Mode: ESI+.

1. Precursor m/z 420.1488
strong (>30%): 420.1491 [C15H27NNaO11+ precursor]
medium (5-30%): 126.0556 [C6H8NO2+] 258.0950 [C9H17NNaO6+] 138.0553 [C7H8NO2+] 187.0584 [C6H12NaO5+] 259.1300 84.0454 [C4H6NO+] 72.0817 [C4H10N+]
weak (<5%): 244.0804 [C8H15NNaO6+] 347.1462 181.0617 363.1282 144.0660 [C6H10NO3+] 275.1254 98.0608 [C5H8NO+] 111.0448 [C6H7O2+] 116.0716 [C5H10NO2+] 217.0672 152.0721 [C8H10NO2+] 245.1136 217.1191 379.1213 [C13H24NaO11+ (loss of C2H3N)] 204.0884 [C8H14NO5+] 168.0665 [C8H10NO3+] 96.0454 [C5H6NO+] 388.1230 [C14H23NNaO10+ (loss of CH4O)] 110.0607 [C6H8NO+] 226.0693 [C8H13NNaO5+]
-> Likely formula C15H27NO11 ([M+Na]+, ion C15H27NNaO11+). Class: Organooxygen compounds. Observed at 1.2 min.

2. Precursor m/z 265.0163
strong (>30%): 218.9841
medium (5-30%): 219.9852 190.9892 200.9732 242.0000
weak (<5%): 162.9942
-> Likely metal adduct ion. Observed at 0.9 min.

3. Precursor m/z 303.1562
strong (>30%): 303.1561 [C13H23N2O6+ precursor]
medium (5-30%): 74.0609 [C3H8NO+] 243.1345 [C11H19N2O4+ (loss of C2H4O2)] 70.0661 [C4H8N+] 98.0606 [C5H8NO+] 60.0455 [C2H6NO+] 288.1320 [C12H20N2O6+•] 166.0865 [C9H12NO2+] 285.1473 84.0818 [C5H10N+] 86.0610 [C4H8NO+] 84.0454 [C4H6NO+] 201.1245 [C9H17N2O3+] 110.0607 [C6H8NO+] 138.0556 [C7H8NO2+] 83.0501 [C5H7O+]
weak (<5%): 263.0450 85.0293 [C4H5O2+] 281.0556 167.0822 [C8H11N2O2+] 126.0556 [C6H8NO2+] 116.0711 [C5H10NO2+] 152.0709 [C8H10NO2+] 209.0925 [C10H13N2O3+ (loss of C3H10O3)] 157.0974 [C7H13N2O2+] 69.0344 [C4H5O+] 111.0449 [C6H7O2+] 82.0662 [C5H8N+]
-> Ion formula probably C13H23N2O6+. Observed at 1.6 min.

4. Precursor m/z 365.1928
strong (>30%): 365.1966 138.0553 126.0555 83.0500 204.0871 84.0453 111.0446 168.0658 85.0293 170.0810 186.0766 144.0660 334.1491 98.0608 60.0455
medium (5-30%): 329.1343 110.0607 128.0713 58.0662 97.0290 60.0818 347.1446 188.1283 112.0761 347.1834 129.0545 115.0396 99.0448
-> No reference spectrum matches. No formula scored well. Losses from the precursor: H2O to 347.1834. Low-mass fragments fit 144.0660 C6H10NO3+, 128.0713 C6H10NO2+, 126.0555 C6H8NO2+, 115.0396 C5H7O3+, 111.0446 C6H7O2+, 110.0607 C6H8NO+, 99.0448 C5H7O2+, 98.0608 C5H8NO+, 97.0290 C5H5O2+, 85.0293 C4H5O2+, 84.0453 C4H6NO+, 83.0500 C5H7O+, 60.0818 C3H10N+, 60.0455 C2H6NO+, 58.0662 C3H8N+. Commonly read as 85.0293 (the acylcarnitine marker), 84.0453 (glutamate or glutamine fragment), though other structures fit. Observed at 1.4 min.

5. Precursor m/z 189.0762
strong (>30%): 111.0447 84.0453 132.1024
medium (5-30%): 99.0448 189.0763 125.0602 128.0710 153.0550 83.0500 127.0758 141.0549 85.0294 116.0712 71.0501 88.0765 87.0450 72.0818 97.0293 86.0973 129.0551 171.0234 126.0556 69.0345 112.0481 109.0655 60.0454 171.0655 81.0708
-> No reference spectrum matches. No formula scored well. Losses from the precursor: 2 H2O to 153.0550, CH2O2 + H2O to 125.0602. Low-mass fragments fit 126.0556 C6H8NO2+, 116.0712 C5H10NO2+, 111.0447 C6H7O2+, 109.0655 C7H9O+, 99.0448 C5H7O2+, 97.0293 C5H5O2+, 87.0450 C4H7O2+, 85.0294 C4H5O2+, 84.0453 C4H6NO+, 83.0500 C5H7O+, 81.0708 C6H9+, 71.0501 C4H7O+, 69.0345 C4H5O+, 60.0454 C2H6NO+. Commonly read as 84.0453 (glutamate or glutamine fragment), though other structures fit. Observed at 1.5 min.

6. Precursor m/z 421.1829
strong (>30%): 421.1836 [C17H29N2O10+ precursor]
medium (5-30%): 347.1458 [C14H23N2O8+ (loss of C3H6O2)] 126.0557 [C6H8NO2+] 138.0554 [C7H8NO2+] 275.1242 [C11H19N2O6+] 84.0454 [C4H6NO+] 72.0818 [C4H10N+] 110.0606 [C6H8NO+] 269.1148 [C12H17N2O5+]
weak (<5%): 168.0662 [C8H10NO3+] 111.0448 [C6H7O2+] 329.1353 [C14H21N2O7+ (loss of C3H8O3)] 170.0817 [C8H12NO3+] 83.0502 [C5H7O+] 255.0989 [C11H15N2O5+] 60.0454 [C2H6NO+] 98.0610 [C5H8NO+] 96.0455 [C5H6NO+] 144.0658 [C6H10NO3+] 181.0616 [C8H9N2O3+] 116.0718 [C5H10NO2+] 83.0614 [C4H7N2+] 296.0994 [C10H18NO9+] 128.0714 [C6H10NO2+] 97.0292 [C5H5O2+] 186.0772 [C8H12NO4+] 388.1470 [C16H24N2O9+•] 58.0662 [C3H8N+]
-> Likely formula C17H28N2O10 ([M+H]+, ion C17H29N2O10+). Observed at 1.4 min.

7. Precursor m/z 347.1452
strong (>30%): 347.1451 [C14H23N2O8+ precursor]
medium (5-30%): 86.0609 [C4H8NO+] 269.1127 136.0618 [C4H10NO4+] 288.1314 [C12H20N2O6+•] 138.0548 [C7H8NO2+] 255.0974 [C11H15N2O5+ (loss of C3H8O3)] 128.0708 [C6H10NO2+] 84.0450 [C4H6NO+] 110.0603 [C6H8NO+] 126.0550 [C6H8NO2+] 314.1093 152.0707 [C8H10NO2+]
weak (<5%): 72.0815 [C4H10N+] 82.0660 [C5H8N+] 86.0971 [C5H12N+] 60.0454 [C2H6NO+] 329.1359 [C14H21N2O7+ (loss of H2O)] 74.0609 [C3H8NO+] 83.0500 [C5H7O+] 111.0447 [C6H7O2+] 58.0662 [C3H8N+] 168.0661 [C8H10NO3+] 85.0292 [C4H5O2+] 98.0608 [C5H8NO+] 70.0660 [C4H8N+] 97.0291 [C5H5O2+] 332.1221 [C13H20N2O8+•]
-> Likely formula C14H22N2O8 ([M+H]+, ion C14H23N2O8+). Observed at 1.7 min.

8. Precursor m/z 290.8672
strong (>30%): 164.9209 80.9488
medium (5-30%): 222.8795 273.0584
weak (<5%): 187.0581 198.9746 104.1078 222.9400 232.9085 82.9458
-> Likely inorganic or metal-containing ion. Observed at 1.0 min.

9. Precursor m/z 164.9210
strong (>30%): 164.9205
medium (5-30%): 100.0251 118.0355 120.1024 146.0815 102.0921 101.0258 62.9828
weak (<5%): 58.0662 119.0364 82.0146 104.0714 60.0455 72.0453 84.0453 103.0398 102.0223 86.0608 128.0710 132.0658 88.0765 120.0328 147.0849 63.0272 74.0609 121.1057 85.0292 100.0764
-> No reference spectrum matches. No formula scored well. Observed at 1.0 min.

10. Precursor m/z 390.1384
strong (>30%): 390.1383 [C14H25NNaO10+ precursor]
medium (5-30%): 259.1293 330.1667 149.0239 [C8H5O3+] 372.1779 126.0558 [C6H8NO2+] 312.1565 245.1152 138.0557 [C7H8NO2+] 170.0819 [C8H12NO3+] 84.0453 [C4H6NO+] 168.0661 [C8H10NO3+] 128.0715 [C6H10NO2+] 110.0607 [C6H8NO+]
weak (<5%): 134.0609 [C8H8NO+] 201.0745 [C7H14NaO5+] 97.0769 372.1287 [C14H23NNaO9+ (loss of H2O)] 194.0818 [C10H12NO3+] 111.0449 [C6H7O2+] 244.0814 187.0580 [C6H12NaO5+] 226.0700 [C8H13NNaO5+] 124.0765 [C7H10NO+] 97.0294 [C5H5O2+] 373.1787 82.0664 [C5H8N+] 86.0611 [C4H8NO+]
-> Likely formula C14H25NO10 ([M+Na]+, ion C14H25NNaO10+). Observed at 1.2 min.

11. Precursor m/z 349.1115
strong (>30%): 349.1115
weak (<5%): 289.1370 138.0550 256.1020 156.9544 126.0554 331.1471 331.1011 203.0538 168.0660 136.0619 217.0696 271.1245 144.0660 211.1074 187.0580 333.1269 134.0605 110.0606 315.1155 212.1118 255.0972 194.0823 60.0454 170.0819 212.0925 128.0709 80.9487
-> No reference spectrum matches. No formula scored well. Losses from the precursor: H2O to 331.1011, C5H8O4 to 217.0696, C6H10O4 to 203.0538, C6H10O5 to 187.0580. Low-mass fragments fit 144.0660 C6H10NO3+, 110.0606 C6H8NO+, 60.0454 C2H6NO+. Observed at 1.1 min.

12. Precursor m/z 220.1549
strong (>30%): 220.1549 [C10H22NO4+ precursor]
medium (5-30%): 83.0500 [C5H7O+] 60.0819 [C3H10N+] 197.9922 55.0553 [C4H7+] 101.0605 [C5H9O2+] 85.0293 [C4H5O2+] 179.9814
weak (<5%): 100.0251 99.0448 [C5H7O2+] 115.0759 [C6H11O2+] 100.0765 [C5H10NO+] 142.0504 167.0706 118.0354 71.0502 [C4H7O+] 202.1082 187.1078 74.0610 [C3H8NO+] 59.0503 [C3H7O+] 72.0818 [C4H10N+] 188.1282 [C9H18NO3+ (loss of CH4O)] 111.0446 [C6H7O2+] 57.0345 [C3H5O+] 88.0766 [C4H10NO+] 60.0454 [C2H6NO+] 184.0976 84.0454 [C4H6NO+]
-> Ion formula probably C10H22NO4+. Observed at 1.1 min.

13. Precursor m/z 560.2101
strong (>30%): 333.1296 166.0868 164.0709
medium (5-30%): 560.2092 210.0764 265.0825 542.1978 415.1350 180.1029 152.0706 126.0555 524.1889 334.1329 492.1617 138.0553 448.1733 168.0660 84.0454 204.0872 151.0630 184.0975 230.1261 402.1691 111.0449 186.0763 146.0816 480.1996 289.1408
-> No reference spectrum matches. Candidate ion formulas, none certain: C23H34N3O13+, score 0.10. Losses from the precursor: 2 H2O to 524.1889. Low-mass fragments fit 146.0816 C6H12NO3+, 126.0555 C6H8NO2+, 111.0449 C6H7O2+, 84.0454 C4H6NO+. Observed at 1.6 min.

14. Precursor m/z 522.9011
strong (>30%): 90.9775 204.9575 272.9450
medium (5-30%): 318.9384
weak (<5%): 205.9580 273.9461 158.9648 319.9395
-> Likely inorganic or metal-containing ion. Observed at 1.0 min.

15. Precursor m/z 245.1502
strong (>30%): 72.0817 [C4H10N+]
medium (5-30%): 245.1503 [C11H21N2O4+ precursor] 200.0920 [C9H14NO4+ (loss of C2H7N)] 186.0997 152.0709 [C8H10NO2+ (loss of C3H11NO2)] 126.0554 [C6H8NO2+]
weak (<5%): 84.0453 [C4H6NO+] 182.0818 [C9H12NO3+ (loss of C2H9NO)] 210.0769 138.0553 230.0900 168.0657 [C8H10NO3+ (loss of C3H11NO)] 70.0662 154.0865 116.0710 73.0851 111.0448 84.0816 85.0293 110.0606 136.0761 128.0710 228.1228 98.0606 197.9915 198.0764 227.1018 146.0818
-> Ion formula probably C11H21N2O4+. This ion alone may not settle the call. Observed at 1.4 min.

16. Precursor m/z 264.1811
strong (>30%): 264.1811 [C12H26NO5+ precursor] 104.1076 [C5H14NO+]
medium (5-30%): 164.9207 58.0662 [C3H8N+] 232.1183 246.1328 80.9488
weak (<5%): 87.0449 [C4H7O2+] 214.1076 73.0293 [C3H5O2+] 111.0448 [C6H7O2+] 166.9155 196.0978 99.0447 [C5H7O2+] 85.0292 [C4H5O2+] 83.0499 [C5H7O+] 228.1241 247.1331 147.0141 245.1496 102.0556 [C4H8NO2+] 139.0392 [C7H7O3+] 142.9389 137.0600 [C8H9O2+] 105.1113 60.0817 [C3H10N+] 88.0765 [C4H10NO+] 140.0710 [C7H10NO2+]
-> Ion formula probably C12H26NO5+. Observed at 1.1 min.

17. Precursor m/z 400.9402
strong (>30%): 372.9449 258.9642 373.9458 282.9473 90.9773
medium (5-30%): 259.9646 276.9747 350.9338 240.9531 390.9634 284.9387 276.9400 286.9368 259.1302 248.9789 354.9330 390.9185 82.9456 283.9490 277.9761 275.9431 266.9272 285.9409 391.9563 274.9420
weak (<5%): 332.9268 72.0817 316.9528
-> Likely inorganic or metal-containing ion. Observed at 0.9 min.

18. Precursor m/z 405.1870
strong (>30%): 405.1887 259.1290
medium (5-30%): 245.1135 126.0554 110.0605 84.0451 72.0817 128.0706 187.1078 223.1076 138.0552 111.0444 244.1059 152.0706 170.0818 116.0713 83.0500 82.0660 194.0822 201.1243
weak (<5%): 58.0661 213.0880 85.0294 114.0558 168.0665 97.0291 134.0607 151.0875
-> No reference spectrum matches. Candidate ion formulas, none certain: C17H29N2O9+, score 0.56. Assuming C17H29N2O9+: fragments: 259.1290 C11H19N2O5+, 245.1135 C10H17N2O5+, 223.1076 C11H15N2O3+, 213.0880 C9H13N2O4+, 201.1243 C9H17N2O3+, 194.0822 C10H12NO3+, 187.1078 C8H15N2O3+, 170.0818 C8H12NO3+, 168.0665 C8H10NO3+, 152.0706 C8H10NO2+, 151.0875 C8H11N2O+, 138.0552 C7H8NO2+, 134.0607 C8H8NO+, 128.0706 C6H10NO2+, 126.0554 C6H8NO2+, 116.0713 C5H10NO2+, 114.0558 C5H8NO2+, 111.0444 C6H7O2+, 110.0605 C6H8NO+, 97.0291 C5H5O2+, 85.0294 C4H5O2+, 84.0451 C4H6NO+, 83.0500 C5H7O+, 82.0660 C5H8N+, 72.0817 C4H10N+, 58.0661 C3H8N+. Losses from the precursor: C6H10O4 to 259.1290. Observed at 1.7 min.

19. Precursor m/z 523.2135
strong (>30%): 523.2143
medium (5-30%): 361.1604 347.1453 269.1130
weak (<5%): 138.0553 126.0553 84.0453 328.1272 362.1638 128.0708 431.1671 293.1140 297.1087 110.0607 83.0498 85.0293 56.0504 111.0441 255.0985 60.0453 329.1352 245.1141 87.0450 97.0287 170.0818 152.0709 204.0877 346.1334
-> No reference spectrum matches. Candidate ion formulas, none certain: C21H35N2O13+, score 0.61. Assuming C21H35N2O13+: fragments: 431.1671 C18H27N2O10+, 361.1604 C15H25N2O8+, 347.1453 C14H23N2O8+, 329.1352 C14H21N2O7+, 297.1087 C13H17N2O6+, 269.1130 C12H17N2O5+, 255.0985 C11H15N2O5+, 245.1141 C10H17N2O5+, 204.0877 C8H14NO5+, 170.0818 C8H12NO3+, 152.0709 C8H10NO2+, 138.0553 C7H8NO2+, 128.0708 C6H10NO2+, 126.0553 C6H8NO2+, 111.0441 C6H7O2+, 110.0607 C6H8NO+, 97.0287 C5H5O2+, 87.0450 C4H7O2+, 85.0293 C4H5O2+, 84.0453 C4H6NO+, 83.0498 C5H7O+, 60.0453 C2H6NO+, 56.0504 C3H6N+. Losses from the precursor: C6H10O5 to 361.1604. Observed at 1.6 min.

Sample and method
Source given for the study: environmental samples
Method: laboratory 12
Material: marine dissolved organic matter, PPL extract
Extract: PPL solid-phase extraction
Title: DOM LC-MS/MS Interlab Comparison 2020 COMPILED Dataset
Keywords: Dissolved Organic Matter, interlab comparison
Repository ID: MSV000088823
